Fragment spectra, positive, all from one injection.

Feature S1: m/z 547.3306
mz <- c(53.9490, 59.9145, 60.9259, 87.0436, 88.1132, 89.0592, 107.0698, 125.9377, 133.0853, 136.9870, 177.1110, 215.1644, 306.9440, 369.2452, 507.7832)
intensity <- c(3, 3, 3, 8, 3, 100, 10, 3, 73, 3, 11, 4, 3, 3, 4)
assignment <- c(NA, NA, NA, "C4H7O2+", NA, "C4H9O2+", "C4H11O3+", NA, "C6H13O3+", NA, "C8H17O4+", NA, NA, NA, NA)
Assignment: Likely dodecaethylene glycol, OCCOCCOCCOCCOCCOCCOCCOCCOCCOCCOCCOCCO (C24H50O13, [M+H]+). Class: Organooxygen compounds. Eluted at 4.0 min.
Chance of each structure for C24H50O13 [M+H]+: dodecaethylene glycol, OCCOCCOCCOCCOCCOCCOCCOCCOCCOCCOCCOCCO, p=83%; other, p=17%

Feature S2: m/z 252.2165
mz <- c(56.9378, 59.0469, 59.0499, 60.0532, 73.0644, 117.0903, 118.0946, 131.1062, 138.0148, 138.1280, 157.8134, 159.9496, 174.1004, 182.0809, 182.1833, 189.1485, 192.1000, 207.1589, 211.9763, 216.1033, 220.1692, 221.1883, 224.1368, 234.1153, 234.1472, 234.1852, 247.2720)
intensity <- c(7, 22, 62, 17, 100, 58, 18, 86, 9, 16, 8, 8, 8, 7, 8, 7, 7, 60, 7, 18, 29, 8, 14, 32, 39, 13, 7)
assignment <- c(NA, NA, "C3H7O+", NA, "C4H9O+", "C6H13O2+", NA, "C7H15O2+", NA, NA, NA, NA, NA, NA, NA, "C10H21O3+ (C2H9NO lost)", NA, "C10H23O4+ (C2H7N lost)", NA, NA, NA, NA, NA, NA, NA, NA, NA)
Assignment: Ion C12H30NO4+, likely [M+NH4]+ of C12H26O4; structure open. Eluted at 4.1 min.
Chance of each structure for C12H26O4 [M+NH4]+: 1-ethoxy-2-[2-(2-methoxypropoxy)propoxy]propane, CCOCC(C)OCC(C)OCC(C)OC, p=6%; 2-[2-(2-ethoxypropoxy)propoxy]-1-methoxypropane, CCOC(C)COC(C)COC(C)COC, p=5%; other, p=89%

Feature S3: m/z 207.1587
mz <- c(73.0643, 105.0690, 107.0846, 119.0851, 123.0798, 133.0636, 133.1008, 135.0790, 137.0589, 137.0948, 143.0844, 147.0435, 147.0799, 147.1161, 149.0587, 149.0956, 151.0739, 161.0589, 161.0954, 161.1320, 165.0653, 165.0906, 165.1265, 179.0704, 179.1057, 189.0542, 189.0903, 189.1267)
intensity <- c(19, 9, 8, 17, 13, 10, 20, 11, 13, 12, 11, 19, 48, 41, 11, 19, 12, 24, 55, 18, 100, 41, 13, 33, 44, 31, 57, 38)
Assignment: Ion formula C10H23O4+; adduct and structure open. This scan alone may not settle the call. Eluted at 4.2 min.

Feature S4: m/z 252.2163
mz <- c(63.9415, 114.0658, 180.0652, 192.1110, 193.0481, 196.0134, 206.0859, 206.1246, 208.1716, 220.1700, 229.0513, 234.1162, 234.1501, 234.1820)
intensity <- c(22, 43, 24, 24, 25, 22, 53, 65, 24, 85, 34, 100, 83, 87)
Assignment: Tentative composition C12H30NO4+. This scan alone may not settle the call. Eluted at 4.3 min.

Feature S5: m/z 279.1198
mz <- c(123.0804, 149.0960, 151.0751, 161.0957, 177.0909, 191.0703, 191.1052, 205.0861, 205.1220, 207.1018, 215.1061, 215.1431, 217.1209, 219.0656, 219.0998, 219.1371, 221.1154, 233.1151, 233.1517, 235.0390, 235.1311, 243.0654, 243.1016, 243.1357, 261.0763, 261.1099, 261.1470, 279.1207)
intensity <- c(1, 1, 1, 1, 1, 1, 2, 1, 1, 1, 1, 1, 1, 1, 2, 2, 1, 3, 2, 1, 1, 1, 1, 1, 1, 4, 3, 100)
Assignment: Tentative composition C13H20NaO5+. This scan alone may not settle the call. Eluted at 4.4 min.

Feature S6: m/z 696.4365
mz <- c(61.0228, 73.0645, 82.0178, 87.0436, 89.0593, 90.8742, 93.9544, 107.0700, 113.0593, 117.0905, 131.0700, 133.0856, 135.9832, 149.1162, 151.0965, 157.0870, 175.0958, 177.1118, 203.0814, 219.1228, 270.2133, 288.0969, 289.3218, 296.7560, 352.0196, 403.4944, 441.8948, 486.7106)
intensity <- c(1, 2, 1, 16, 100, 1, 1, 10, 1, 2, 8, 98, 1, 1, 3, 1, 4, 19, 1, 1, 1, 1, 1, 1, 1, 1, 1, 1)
assignment <- c(NA, NA, NA, "C4H7O2+", "C4H9O2+", NA, NA, "C4H11O3+", NA, NA, "C6H11O3+", "C6H13O3+", NA, NA, NA, NA, "C8H15O4+", "C8H17O4+", NA, NA, NA, NA, NA, NA, NA, NA, NA, NA)
Assignment: Likely HO-PEG15-OH, OCCOCCOCCOCCOCCOCCOCCOCCOCCOCCOCCOCCOCCOCCOCCO (C30H62O16, [M+NH4]+). Class: Organooxygen compounds. Eluted at 4.4 min.
Chance of each structure for C30H62O16 [M+NH4]+: HO-PEG15-OH, OCCOCCOCCOCCOCCOCCOCCOCCOCCOCCOCCOCCOCCOCCOCCO, p=89%; other, p=11%

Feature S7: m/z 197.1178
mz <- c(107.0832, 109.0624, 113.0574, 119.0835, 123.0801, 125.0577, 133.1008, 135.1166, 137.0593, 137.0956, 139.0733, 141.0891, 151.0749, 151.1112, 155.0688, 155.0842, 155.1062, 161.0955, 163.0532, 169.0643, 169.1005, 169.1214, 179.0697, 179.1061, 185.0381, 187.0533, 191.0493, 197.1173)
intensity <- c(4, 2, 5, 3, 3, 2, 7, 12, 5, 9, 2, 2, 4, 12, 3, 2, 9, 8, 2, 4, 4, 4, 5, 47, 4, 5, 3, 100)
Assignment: Precursor loses H2O to 179.1061, C2H2O to 155.1062, CH2O2 to 151.1112, C2H4O2 to 137.0956. Fragments with one fitting formula: 169.1214 C10H17O2+, 169.1005 C13H13+, 155.1062 C9H15O2+, 151.1112 C10H15O+, 151.0749 C9H11O2+, 137.0956 C9H13O+, 137.0593 C8H9O2+, 135.1166 C10H15+, 133.1008 C10H13+, 123.0801 C8H11O+. No formula scored well. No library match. Eluted at 4.5 min.

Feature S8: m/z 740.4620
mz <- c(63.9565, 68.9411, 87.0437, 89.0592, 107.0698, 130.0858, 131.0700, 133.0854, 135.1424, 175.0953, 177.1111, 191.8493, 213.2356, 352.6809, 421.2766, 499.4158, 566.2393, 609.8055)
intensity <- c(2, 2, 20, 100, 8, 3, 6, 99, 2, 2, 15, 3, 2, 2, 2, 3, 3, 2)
assignment <- c(NA, NA, "C4H7O2+", "C4H9O2+", "C4H11O3+", NA, "C6H11O3+", "C6H13O3+", NA, NA, "C8H17O4+", NA, NA, NA, NA, NA, NA, NA)
Assignment: Likely HO-PEG16-OH, OCCOCCOCCOCCOCCOCCOCCOCCOCCOCCOCCOCCOCCOCCOCCOCCO (C32H66O17, [M+NH4]+). Class: Organooxygen compounds. Eluted at 4.5 min.
Chance of each structure for C32H66O17 [M+NH4]+: HO-PEG16-OH, OCCOCCOCCOCCOCCOCCOCCOCCOCCOCCOCCOCCOCCOCCOCCOCCO, p=83%; other, p=17%

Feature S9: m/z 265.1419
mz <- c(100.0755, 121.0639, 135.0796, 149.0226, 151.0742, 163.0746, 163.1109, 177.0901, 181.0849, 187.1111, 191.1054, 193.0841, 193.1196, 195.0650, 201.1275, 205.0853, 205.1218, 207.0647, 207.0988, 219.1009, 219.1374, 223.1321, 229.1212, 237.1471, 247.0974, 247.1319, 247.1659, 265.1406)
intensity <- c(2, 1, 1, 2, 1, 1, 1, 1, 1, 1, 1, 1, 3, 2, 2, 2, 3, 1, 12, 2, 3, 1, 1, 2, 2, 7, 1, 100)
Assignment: Precursor loses H2O to 247.1319, CO to 237.1471, CH2O2 to 219.1374, C2H4O2 to 205.1218. Fragments with one fitting formula: 163.1109 C11H15O+, 135.0796 C9H11O+, 121.0639 C8H9O+, 100.0755 C5H10NO+. No formula scored well. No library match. Eluted at 4.7 min.

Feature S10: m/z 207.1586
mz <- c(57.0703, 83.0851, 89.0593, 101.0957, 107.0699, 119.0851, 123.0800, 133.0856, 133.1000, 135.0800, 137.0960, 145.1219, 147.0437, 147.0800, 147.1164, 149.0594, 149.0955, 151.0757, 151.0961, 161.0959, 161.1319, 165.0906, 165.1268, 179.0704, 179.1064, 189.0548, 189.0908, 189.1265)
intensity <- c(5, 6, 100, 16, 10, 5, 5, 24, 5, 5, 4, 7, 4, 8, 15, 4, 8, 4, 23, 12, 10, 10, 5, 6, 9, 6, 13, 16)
assignment <- c("C4H9+", "C6H11+", "C4H9O2+", "C6H13O+", "C4H11O3+", "C9H11+ (CH12O4 lost)", "C8H11O+ (C2H12O3 lost)", "C6H13O3+ (C4H10O lost)", NA, NA, "C9H13O+ (CH10O3 lost)", "C8H17O2+ (C2H6O2 lost)", NA, NA, NA, NA, NA, NA, "C6H15O4+ (C4H8 lost)", NA, NA, NA, NA, NA, NA, NA, NA, NA)
Assignment: Tentatively Triethylene glycol monobutyl ether, CCCCOCCOCCOCCO (C10H22O4, [M+H]+). Class: Organooxygen compounds. Eluted at 4.8 min.
Chance of each structure for C10H22O4 [M+H]+: Triethylene glycol monobutyl ether, CCCCOCCOCCOCCO, p=64%; other, p=36%

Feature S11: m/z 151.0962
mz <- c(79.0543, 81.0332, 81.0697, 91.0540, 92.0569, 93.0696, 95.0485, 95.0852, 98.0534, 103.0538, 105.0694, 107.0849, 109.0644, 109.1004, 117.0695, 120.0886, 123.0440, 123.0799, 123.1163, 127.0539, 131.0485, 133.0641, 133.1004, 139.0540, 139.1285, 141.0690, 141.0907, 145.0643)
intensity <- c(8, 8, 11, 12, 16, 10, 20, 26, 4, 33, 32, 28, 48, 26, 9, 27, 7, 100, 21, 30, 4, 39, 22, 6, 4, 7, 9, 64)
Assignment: Ion formula C6H15O4+; adduct and structure open. This scan alone may not settle the call. Eluted at 4.8 min.

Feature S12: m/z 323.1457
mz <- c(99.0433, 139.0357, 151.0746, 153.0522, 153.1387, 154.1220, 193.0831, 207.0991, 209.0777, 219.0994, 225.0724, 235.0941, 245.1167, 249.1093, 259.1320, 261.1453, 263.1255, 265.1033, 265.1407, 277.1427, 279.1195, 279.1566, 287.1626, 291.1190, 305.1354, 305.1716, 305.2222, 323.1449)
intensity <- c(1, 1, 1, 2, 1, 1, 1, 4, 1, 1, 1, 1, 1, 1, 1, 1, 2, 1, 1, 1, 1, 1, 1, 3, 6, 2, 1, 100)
assignment <- c("C5H7O2+", "C5H8NaO3+", "C9H11O2+", "C6H10NaO3+", NA, NA, "C9H14NaO3+", "C10H16NaO3+", "C9H14NaO4+", NA, "C9H14NaO5+ (C6H10O lost)", "C11H16NaO4+ (C4H8O2 lost)", "C15H17O3+ (H7NaO3 lost)", "C12H18NaO4+ (C3H6O2 lost)", NA, "C14H22NaO3+ (CH2O3 lost)", NA, "C12H18NaO5+ (C3H6O lost)", "C13H22NaO4+ (C2H2O2 lost)", NA, "C13H20NaO5+ (C2H4O lost)", "C14H24NaO4+ (CO2 lost)", NA, "C14H20NaO5+ (CH4O lost)", "C15H22NaO5+ (H2O lost)", NA, NA, "C15H24NaO6+ (precursor)")
Assignment: Ion C15H24NaO6+, likely [M+Na]+ of C15H24O6; structure open. This scan alone may not settle the call. Eluted at 4.8 min.

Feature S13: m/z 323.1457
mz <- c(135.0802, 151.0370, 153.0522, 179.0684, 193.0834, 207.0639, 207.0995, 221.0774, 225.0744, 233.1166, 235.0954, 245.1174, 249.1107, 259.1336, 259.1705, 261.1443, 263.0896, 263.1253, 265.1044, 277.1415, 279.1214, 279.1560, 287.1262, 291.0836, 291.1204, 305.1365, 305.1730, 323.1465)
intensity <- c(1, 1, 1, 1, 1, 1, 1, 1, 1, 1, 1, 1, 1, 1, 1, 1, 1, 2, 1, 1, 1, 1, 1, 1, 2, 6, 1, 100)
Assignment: Tentative composition C15H24NaO6+. This scan alone may not settle the call. Eluted at 4.9 min.

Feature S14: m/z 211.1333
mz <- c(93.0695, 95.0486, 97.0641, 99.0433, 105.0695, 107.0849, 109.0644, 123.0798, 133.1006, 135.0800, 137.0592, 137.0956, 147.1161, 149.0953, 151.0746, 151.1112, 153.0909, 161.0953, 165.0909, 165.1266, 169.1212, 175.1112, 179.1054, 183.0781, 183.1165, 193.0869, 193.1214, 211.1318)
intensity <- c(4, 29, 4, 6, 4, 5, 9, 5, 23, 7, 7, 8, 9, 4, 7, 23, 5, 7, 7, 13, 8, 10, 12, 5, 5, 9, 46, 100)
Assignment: Precursor loses 2 H2O to 175.1112, C2H6O to 165.0909, C2H4O2 to 151.1112. Fragments with one fitting formula: 169.1212 C10H17O2+, 165.1266 C11H17O+, 153.0909 C9H13O2+, 151.1112 C10H15O+, 149.0953 C10H13O+, 147.1161 C11H15+, 137.0956 C9H13O+, 137.0592 C8H9O2+, 135.0800 C9H11O+, 133.1006 C10H13+, 123.0798 C8H11O+, 109.0644 C7H9O+, 107.0849 C8H11+, 105.0695 C8H9+, 99.0433 C5H7O2+, 97.0641 C6H9O+, 95.0486 C6H7O+, 93.0695 C7H9+. No formula scored well. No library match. Eluted at 4.9 min.

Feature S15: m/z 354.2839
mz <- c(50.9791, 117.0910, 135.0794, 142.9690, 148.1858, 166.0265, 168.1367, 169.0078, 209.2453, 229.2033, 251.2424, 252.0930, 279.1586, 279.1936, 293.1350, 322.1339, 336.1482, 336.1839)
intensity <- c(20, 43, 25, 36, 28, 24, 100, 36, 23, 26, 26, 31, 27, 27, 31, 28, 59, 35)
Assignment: Ion formula C17H40NO6+; adduct and structure open. This scan alone may not settle the call. Eluted at 5.0 min.

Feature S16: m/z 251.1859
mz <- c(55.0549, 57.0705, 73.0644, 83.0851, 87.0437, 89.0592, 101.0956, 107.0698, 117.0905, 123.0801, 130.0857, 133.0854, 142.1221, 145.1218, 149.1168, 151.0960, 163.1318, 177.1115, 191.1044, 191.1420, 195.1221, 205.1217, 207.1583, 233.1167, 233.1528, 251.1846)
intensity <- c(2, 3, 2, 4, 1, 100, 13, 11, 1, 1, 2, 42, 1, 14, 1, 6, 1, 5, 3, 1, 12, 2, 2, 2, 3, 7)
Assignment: Fragments with one fitting formula: 151.0960 C6H15O4+, 145.1218 C8H17O2+, 133.0854 C6H13O3+, 107.0698 C4H11O3+, 101.0956 C6H13O+, 89.0592 C4H9O2+. No formula scored well. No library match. Eluted at 5.1 min.

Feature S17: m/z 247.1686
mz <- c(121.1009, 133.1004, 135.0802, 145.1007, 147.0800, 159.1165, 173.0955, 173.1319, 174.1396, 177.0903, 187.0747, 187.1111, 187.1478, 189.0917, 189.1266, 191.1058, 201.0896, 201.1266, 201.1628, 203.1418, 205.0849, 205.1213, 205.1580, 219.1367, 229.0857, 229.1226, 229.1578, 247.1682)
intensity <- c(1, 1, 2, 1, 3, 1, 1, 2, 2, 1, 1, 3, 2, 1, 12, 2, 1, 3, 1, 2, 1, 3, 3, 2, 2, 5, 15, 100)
assignment <- c("C9H13+", "C10H13+", "C9H11O+", "C11H13+", "C10H11O+", "C12H15+ (C4H8O2 lost)", "C12H13O+ (C4H10O lost)", "C13H17+ (C3H6O2 lost)", "C13H18+•", "C11H13O2+ (C5H10 lost)", NA, "C13H15O+ (C3H8O lost)", "C14H19+ (C2H4O2 lost)", NA, "C13H17O+ (C3H6O lost)", "C12H15O2+ (C4H8 lost)", NA, "C14H17O+ (C2H6O lost)", "C15H21+ (CH2O2 lost)", "C14H19O+ (C2H4O lost)", NA, "C13H17O2+ (C3H6 lost)", "C14H21O+ (C2H2O lost)", "C14H19O2+ (C2H4 lost)", NA, NA, "C16H21O+ (H2O lost)", "C16H23O2+ (precursor)")
Assignment: Ion C16H23O2+, likely [M+H]+ of C16H22O2; structure open. Eluted at 5.8 min.
Chance of each structure for C16H22O2 [M+H]+: CC(=O)C=C(C)C=CC1C(C)=CC(=O)CC1(C)C, p=6%; 10-butyl-2-methyltricyclo[6.3.0.01,5]undec-10-ene-3,7-dione, CCCCC1=CC23C(CC(=O)C2C)CC(=O)C3C1, p=5%; other, p=89%

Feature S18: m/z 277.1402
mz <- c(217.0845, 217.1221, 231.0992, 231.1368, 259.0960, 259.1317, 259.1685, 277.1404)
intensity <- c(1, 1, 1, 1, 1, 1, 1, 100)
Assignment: Ion formula C14H22NaO4+; adduct and structure open. This ion alone may not settle the call. Eluted at 5.8 min.

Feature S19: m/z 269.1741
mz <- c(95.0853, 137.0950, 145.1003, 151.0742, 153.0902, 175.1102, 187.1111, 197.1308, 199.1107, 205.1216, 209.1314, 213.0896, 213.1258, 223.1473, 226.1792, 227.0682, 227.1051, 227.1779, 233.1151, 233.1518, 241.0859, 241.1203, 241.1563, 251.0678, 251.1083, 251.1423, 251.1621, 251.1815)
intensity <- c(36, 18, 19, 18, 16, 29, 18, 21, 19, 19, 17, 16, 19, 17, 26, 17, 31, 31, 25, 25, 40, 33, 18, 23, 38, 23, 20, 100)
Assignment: Tentative composition C15H25O4+. Eluted at 6.0 min.

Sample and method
Source given for the study: environmental samples
Instrument: LTQ Orbitrap Elite
Study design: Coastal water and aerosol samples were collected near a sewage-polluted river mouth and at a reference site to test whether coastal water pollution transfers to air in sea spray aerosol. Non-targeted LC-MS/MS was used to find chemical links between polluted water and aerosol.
Material: sea spray aerosol on filter
Data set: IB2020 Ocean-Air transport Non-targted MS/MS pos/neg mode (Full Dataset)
